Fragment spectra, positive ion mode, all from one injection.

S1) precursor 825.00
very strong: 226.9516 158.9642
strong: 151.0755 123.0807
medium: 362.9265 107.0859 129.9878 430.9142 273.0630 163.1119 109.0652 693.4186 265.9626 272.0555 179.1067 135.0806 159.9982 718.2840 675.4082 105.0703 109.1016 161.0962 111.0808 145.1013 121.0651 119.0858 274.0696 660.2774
Low-mass fragments fit 163.1119 C11H15O+, 145.1013 C11H13+, 135.0806 C9H11O+, 123.0807 C8H11O+, 121.0651 C8H9O+, 119.0858 C9H11+, 111.0808 C7H11O+, 109.1016 C8H13+, 109.0652 C7H9O+, 107.0859 C8H11+, 105.0703 C8H9+. Retention 11.8 min.

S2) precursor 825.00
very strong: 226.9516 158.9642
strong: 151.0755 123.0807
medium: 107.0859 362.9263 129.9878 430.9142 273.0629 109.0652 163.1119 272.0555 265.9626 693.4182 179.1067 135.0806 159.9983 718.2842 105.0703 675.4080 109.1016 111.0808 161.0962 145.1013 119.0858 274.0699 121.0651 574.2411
Low-mass fragments fit 163.1119 C11H15O+, 145.1013 C11H13+, 135.0806 C9H11O+, 123.0807 C8H11O+, 121.0651 C8H9O+, 119.0858 C9H11+, 111.0808 C7H11O+, 109.1016 C8H13+, 109.0652 C7H9O+, 107.0859 C8H11+, 105.0703 C8H9+. Retention 11.8 min.

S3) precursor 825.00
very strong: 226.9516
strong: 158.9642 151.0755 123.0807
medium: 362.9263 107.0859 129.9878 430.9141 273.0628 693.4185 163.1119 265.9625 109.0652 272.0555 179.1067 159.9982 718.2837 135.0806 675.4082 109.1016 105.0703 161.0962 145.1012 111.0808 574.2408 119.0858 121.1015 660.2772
Low-mass fragments fit 163.1119 C11H15O+, 145.1012 C11H13+, 135.0806 C9H11O+, 123.0807 C8H11O+, 121.1015 C9H13+, 119.0858 C9H11+, 111.0808 C7H11O+, 109.1016 C8H13+, 109.0652 C7H9O+, 107.0859 C8H11+, 105.0703 C8H9+. Retention 11.8 min.

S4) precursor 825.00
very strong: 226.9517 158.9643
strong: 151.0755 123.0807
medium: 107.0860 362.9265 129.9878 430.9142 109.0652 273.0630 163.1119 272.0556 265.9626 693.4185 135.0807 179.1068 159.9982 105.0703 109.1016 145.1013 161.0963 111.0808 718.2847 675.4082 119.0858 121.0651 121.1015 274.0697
Low-mass fragments fit 163.1119 C11H15O+, 145.1013 C11H13+, 135.0807 C9H11O+, 123.0807 C8H11O+, 121.1015 C9H13+, 121.0651 C8H9O+, 119.0858 C9H11+, 111.0808 C7H11O+, 109.1016 C8H13+, 109.0652 C7H9O+, 107.0860 C8H11+, 105.0703 C8H9+. Retention 11.9 min.

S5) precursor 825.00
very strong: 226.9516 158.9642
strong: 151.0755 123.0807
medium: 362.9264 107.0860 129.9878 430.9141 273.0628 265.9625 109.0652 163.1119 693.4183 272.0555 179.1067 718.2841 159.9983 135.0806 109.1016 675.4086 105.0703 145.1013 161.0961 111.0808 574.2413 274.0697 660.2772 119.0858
Low-mass fragments fit 163.1119 C11H15O+, 145.1013 C11H13+, 135.0806 C9H11O+, 123.0807 C8H11O+, 119.0858 C9H11+, 111.0808 C7H11O+, 109.1016 C8H13+, 109.0652 C7H9O+, 107.0860 C8H11+, 105.0703 C8H9+. Retention 11.9 min.

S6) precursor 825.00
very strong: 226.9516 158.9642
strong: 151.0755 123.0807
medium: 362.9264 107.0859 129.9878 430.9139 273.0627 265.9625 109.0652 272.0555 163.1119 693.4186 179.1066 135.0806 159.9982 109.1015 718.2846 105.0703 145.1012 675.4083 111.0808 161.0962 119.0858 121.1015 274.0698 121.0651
Low-mass fragments fit 163.1119 C11H15O+, 145.1012 C11H13+, 135.0806 C9H11O+, 123.0807 C8H11O+, 121.1015 C9H13+, 121.0651 C8H9O+, 119.0858 C9H11+, 111.0808 C7H11O+, 109.1015 C8H13+, 109.0652 C7H9O+, 107.0859 C8H11+, 105.0703 C8H9+. Retention 11.9 min.

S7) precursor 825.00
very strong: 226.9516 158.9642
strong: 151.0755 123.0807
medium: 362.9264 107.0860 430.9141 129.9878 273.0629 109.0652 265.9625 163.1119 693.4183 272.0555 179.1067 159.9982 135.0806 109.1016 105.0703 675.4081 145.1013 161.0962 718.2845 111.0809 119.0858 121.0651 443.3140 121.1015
Low-mass fragments fit 163.1119 C11H15O+, 145.1013 C11H13+, 135.0806 C9H11O+, 123.0807 C8H11O+, 121.1015 C9H13+, 121.0651 C8H9O+, 119.0858 C9H11+, 111.0809 C7H11O+, 109.1016 C8H13+, 109.0652 C7H9O+, 107.0860 C8H11+, 105.0703 C8H9+. Retention 11.9 min.

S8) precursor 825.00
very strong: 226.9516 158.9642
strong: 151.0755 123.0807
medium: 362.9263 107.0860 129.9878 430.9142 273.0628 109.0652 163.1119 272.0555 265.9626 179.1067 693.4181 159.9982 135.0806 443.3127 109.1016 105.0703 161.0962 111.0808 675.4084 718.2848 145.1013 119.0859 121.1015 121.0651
Low-mass fragments fit 163.1119 C11H15O+, 145.1013 C11H13+, 135.0806 C9H11O+, 123.0807 C8H11O+, 121.1015 C9H13+, 121.0651 C8H9O+, 119.0859 C9H11+, 111.0808 C7H11O+, 109.1016 C8H13+, 109.0652 C7H9O+, 107.0860 C8H11+, 105.0703 C8H9+. Retention 11.9 min.

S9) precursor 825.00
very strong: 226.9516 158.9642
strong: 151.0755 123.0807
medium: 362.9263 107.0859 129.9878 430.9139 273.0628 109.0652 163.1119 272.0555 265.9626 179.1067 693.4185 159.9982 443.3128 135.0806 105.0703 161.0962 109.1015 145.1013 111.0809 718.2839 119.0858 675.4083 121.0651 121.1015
Low-mass fragments fit 163.1119 C11H15O+, 145.1013 C11H13+, 135.0806 C9H11O+, 123.0807 C8H11O+, 121.1015 C9H13+, 121.0651 C8H9O+, 119.0858 C9H11+, 111.0809 C7H11O+, 109.1015 C8H13+, 109.0652 C7H9O+, 107.0859 C8H11+, 105.0703 C8H9+. Retention 11.9 min.

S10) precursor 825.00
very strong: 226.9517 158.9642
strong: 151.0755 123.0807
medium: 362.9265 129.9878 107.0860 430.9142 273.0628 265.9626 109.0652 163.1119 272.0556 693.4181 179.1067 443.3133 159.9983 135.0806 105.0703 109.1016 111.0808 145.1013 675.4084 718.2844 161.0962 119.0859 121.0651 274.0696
Low-mass fragments fit 163.1119 C11H15O+, 145.1013 C11H13+, 135.0806 C9H11O+, 123.0807 C8H11O+, 121.0651 C8H9O+, 119.0859 C9H11+, 111.0808 C7H11O+, 109.1016 C8H13+, 109.0652 C7H9O+, 107.0860 C8H11+, 105.0703 C8H9+. Retention 11.9 min.

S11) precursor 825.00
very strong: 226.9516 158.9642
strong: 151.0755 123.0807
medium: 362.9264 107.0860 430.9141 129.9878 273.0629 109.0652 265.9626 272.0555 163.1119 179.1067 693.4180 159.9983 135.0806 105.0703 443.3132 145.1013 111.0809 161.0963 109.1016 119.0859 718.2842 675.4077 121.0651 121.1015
Low-mass fragments fit 163.1119 C11H15O+, 145.1013 C11H13+, 135.0806 C9H11O+, 123.0807 C8H11O+, 121.1015 C9H13+, 121.0651 C8H9O+, 119.0859 C9H11+, 111.0809 C7H11O+, 109.1016 C8H13+, 109.0652 C7H9O+, 107.0860 C8H11+, 105.0703 C8H9+. Retention 11.9 min.

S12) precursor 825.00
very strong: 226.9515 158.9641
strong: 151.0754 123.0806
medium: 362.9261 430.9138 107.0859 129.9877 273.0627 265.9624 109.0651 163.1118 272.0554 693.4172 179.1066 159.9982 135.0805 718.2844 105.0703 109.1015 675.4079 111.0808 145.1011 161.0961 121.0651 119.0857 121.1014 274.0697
Low-mass fragments fit 163.1118 C11H15O+, 145.1011 C11H13+, 135.0805 C9H11O+, 123.0806 C8H11O+, 121.1014 C9H13+, 121.0651 C8H9O+, 119.0857 C9H11+, 111.0808 C7H11O+, 109.1015 C8H13+, 109.0651 C7H9O+, 107.0859 C8H11+, 105.0703 C8H9+. Retention 11.9 min.

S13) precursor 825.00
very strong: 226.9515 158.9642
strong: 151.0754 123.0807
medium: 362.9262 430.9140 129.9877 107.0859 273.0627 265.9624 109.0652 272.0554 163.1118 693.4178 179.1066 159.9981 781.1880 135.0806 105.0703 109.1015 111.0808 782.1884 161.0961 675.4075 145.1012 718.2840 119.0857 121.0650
Low-mass fragments fit 163.1118 C11H15O+, 145.1012 C11H13+, 135.0806 C9H11O+, 123.0807 C8H11O+, 121.0650 C8H9O+, 119.0857 C9H11+, 111.0808 C7H11O+, 109.1015 C8H13+, 109.0652 C7H9O+, 107.0859 C8H11+, 105.0703 C8H9+. Retention 11.9 min.

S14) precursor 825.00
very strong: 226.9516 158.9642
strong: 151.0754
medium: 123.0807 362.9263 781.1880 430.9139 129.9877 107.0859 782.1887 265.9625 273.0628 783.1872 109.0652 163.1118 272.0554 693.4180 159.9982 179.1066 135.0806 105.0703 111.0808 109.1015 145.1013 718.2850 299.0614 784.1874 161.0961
Low-mass fragments fit 163.1118 C11H15O+, 145.1013 C11H13+, 135.0806 C9H11O+, 123.0807 C8H11O+, 111.0808 C7H11O+, 109.1015 C8H13+, 109.0652 C7H9O+, 107.0859 C8H11+, 105.0703 C8H9+. Retention 11.9 min.

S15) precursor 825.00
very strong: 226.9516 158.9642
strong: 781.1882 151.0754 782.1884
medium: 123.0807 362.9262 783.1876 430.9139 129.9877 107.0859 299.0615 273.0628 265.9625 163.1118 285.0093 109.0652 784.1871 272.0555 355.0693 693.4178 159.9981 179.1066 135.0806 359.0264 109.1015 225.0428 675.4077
Low-mass fragments fit 163.1118 C11H15O+, 135.0806 C9H11O+, 123.0807 C8H11O+, 109.1015 C8H13+, 109.0652 C7H9O+, 107.0859 C8H11+. Retention 11.9 min.

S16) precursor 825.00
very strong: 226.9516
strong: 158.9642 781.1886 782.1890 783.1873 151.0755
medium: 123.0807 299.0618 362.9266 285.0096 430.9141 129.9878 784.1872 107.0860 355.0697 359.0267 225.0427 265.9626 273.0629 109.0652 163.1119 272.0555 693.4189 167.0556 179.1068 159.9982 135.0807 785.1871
Low-mass fragments fit 163.1119 C11H15O+, 135.0807 C9H11O+, 123.0807 C8H11O+, 109.0652 C7H9O+, 107.0860 C8H11+. Retention 11.9 min.

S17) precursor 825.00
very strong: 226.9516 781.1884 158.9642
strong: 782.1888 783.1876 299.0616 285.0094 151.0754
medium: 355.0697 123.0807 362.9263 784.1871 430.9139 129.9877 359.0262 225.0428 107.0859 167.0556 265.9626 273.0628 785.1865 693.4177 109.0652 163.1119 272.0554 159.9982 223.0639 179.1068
Low-mass fragments fit 163.1119 C11H15O+, 123.0807 C8H11O+, 109.0652 C7H9O+, 107.0859 C8H11+. Retention 11.9 min.

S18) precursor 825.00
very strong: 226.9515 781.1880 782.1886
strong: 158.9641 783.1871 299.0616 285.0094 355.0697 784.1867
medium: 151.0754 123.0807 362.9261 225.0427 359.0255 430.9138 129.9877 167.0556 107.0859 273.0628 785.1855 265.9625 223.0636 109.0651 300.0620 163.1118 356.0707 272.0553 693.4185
Low-mass fragments fit 163.1118 C11H15O+, 123.0807 C8H11O+, 109.0651 C7H9O+, 107.0859 C8H11+. Retention 11.9 min.

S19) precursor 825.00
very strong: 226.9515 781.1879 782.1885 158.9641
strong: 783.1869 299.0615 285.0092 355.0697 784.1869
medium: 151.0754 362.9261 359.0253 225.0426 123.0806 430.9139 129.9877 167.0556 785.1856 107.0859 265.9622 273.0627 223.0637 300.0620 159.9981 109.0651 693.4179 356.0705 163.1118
Low-mass fragments fit 163.1118 C11H15O+, 123.0806 C8H11O+, 109.0651 C7H9O+, 107.0859 C8H11+. Retention 11.9 min.

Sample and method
Acquired on: Q Exactive HF
Preparation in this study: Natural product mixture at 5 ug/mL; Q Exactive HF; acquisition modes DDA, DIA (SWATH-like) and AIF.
Sample: material: mixture of natural product standards; method: all-ion fragmentation (AIF), Q Exactive HF; dose: 5 ug/mL; run type: standard
Title: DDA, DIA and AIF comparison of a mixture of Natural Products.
